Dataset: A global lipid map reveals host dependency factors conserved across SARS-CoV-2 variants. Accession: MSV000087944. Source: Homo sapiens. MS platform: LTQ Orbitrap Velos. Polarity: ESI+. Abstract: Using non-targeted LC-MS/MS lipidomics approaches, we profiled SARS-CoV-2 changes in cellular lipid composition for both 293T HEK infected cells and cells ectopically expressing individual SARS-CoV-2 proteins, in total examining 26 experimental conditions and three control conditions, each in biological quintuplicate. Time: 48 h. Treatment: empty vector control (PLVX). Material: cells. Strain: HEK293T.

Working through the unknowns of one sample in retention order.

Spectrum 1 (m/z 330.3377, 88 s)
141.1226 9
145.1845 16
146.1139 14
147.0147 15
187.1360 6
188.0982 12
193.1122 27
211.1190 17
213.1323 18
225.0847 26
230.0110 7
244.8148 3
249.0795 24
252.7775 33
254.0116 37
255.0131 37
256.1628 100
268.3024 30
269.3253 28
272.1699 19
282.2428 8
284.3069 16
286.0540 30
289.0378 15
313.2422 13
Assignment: Ion formula probably C20H44NO2+. This scan alone may not settle the call. Much of the strong signal is not assigned to this ion.

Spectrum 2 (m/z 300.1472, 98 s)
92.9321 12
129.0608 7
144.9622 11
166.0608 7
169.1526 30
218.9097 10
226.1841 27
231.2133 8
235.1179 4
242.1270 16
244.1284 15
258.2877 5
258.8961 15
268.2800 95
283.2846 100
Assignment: Ion formula probably C14H23ClN3O2+. This scan alone may not settle the call. Much of the strong signal is not assigned to this ion.

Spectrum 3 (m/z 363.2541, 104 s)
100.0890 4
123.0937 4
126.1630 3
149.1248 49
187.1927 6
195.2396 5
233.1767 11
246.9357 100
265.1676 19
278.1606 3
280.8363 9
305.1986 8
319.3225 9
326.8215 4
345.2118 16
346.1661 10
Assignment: Ion formula probably C22H35O4+. This scan alone may not settle the call. Much of the strong signal is not assigned to this ion.

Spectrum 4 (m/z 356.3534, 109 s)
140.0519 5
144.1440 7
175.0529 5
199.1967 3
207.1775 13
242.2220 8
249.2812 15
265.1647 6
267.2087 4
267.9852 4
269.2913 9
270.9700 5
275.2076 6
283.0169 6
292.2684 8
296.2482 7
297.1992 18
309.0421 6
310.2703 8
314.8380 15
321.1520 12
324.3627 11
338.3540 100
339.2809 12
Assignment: Ion formula probably C22H46NO2+. This scan alone may not settle the call. Much of the strong signal is not assigned to this ion.

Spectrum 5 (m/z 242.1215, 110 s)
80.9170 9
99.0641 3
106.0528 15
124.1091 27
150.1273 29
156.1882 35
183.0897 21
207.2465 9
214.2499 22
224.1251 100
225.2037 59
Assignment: Ion formula probably C12H20NO2S+. This scan alone may not settle the call. Much of the strong signal is not assigned to this ion.

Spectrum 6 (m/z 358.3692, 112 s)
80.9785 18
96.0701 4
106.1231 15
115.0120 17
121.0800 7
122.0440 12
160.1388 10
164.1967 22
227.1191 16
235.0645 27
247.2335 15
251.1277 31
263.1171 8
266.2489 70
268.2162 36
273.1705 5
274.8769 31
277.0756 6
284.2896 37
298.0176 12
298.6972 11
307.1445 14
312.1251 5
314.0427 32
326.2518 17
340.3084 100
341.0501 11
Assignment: Ion formula probably C22H48NO2+. This scan alone may not settle the call. Much of the strong signal is not assigned to this ion.

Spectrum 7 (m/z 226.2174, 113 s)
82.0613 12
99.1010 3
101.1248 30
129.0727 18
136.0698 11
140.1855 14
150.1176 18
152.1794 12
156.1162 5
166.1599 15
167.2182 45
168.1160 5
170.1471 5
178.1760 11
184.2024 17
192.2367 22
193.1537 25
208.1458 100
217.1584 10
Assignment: Ion formula probably C14H28NO+. This scan alone may not settle the call. Much of the strong signal is not assigned to this ion.

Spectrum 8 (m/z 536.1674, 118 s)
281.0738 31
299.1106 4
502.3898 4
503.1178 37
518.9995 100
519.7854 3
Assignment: Likely siloxane background ion. This scan alone may not settle the call.

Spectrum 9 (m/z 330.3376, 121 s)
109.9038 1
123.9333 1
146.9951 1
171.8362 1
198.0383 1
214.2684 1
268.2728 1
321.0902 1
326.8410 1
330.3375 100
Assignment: Ion formula probably C20H44NO2+. This scan alone may not settle the call.

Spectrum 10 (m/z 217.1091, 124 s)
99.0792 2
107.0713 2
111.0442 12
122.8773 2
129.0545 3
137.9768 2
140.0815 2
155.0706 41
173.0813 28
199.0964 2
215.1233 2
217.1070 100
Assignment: Small ions: 173.0813 C8H13O4+, 155.0706 C8H11O3+, 111.0442 C6H7O2+. No confident formula. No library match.

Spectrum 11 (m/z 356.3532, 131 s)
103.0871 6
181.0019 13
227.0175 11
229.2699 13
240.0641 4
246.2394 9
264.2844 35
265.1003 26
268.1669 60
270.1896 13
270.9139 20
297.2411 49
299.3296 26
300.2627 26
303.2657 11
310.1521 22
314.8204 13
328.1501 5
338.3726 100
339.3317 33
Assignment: Ion formula probably C22H46NO2+. This scan alone may not settle the call. Much of the strong signal is not assigned to this ion.

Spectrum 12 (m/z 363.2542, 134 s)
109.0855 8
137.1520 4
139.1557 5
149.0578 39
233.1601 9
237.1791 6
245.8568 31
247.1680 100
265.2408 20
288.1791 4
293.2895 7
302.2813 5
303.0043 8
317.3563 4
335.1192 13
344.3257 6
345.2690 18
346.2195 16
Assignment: Ion formula probably C22H35O4+. This scan alone may not settle the call. Much of the strong signal is not assigned to this ion.

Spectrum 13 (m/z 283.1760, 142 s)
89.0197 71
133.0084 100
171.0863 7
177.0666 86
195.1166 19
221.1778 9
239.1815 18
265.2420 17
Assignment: Ion formula probably C12H27O7+. This scan alone may not settle the call. Much of the strong signal is not assigned to this ion.

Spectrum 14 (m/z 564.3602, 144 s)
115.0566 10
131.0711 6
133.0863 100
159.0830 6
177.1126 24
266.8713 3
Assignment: Likely dodecaethylene glycol, OCCOCCOCCOCCOCCOCCOCCOCCOCCOCCOCCOCCO (C24H50O13, [M+NH4]+). Class: Organooxygen compounds.
Assigned peaks: 177.1126 C8H17O4+ (piece *CCOCCOCCOCCO); 133.0863 C6H13O3+ (piece *CCOCCOCCO); 131.0711 C6H11O3+
Ranked candidates for C24H50O13 [M+NH4]+: dodecaethylene glycol, OCCOCCOCCOCCOCCOCCOCCOCCOCCOCCOCCOCCO (0.74); not listed (0.26)

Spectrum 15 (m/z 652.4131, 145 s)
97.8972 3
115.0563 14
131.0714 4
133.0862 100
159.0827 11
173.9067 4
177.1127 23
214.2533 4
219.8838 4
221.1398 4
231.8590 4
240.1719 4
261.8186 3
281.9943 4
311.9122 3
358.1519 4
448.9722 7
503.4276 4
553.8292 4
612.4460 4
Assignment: Likely HO-PEG14-OH, OCCOCCOCCOCCOCCOCCOCCOCCOCCOCCOCCOCCOCCOCCO (C28H58O15, [M+NH4]+). This scan alone may not settle the call.
Assigned peaks: 221.1398 C10H21O5+ (piece *CCOCCOCCOCCOCCO); 177.1127 C8H17O4+ (piece *CCOCCOCCOCCO); 133.0862 C6H13O3+ (piece *CCOCCOCCO)
Ranked candidates for C28H58O15 [M+NH4]+: HO-PEG14-OH, OCCOCCOCCOCCOCCOCCOCCOCCOCCOCCOCCOCCOCCOCCO (0.72); not listed (0.28)
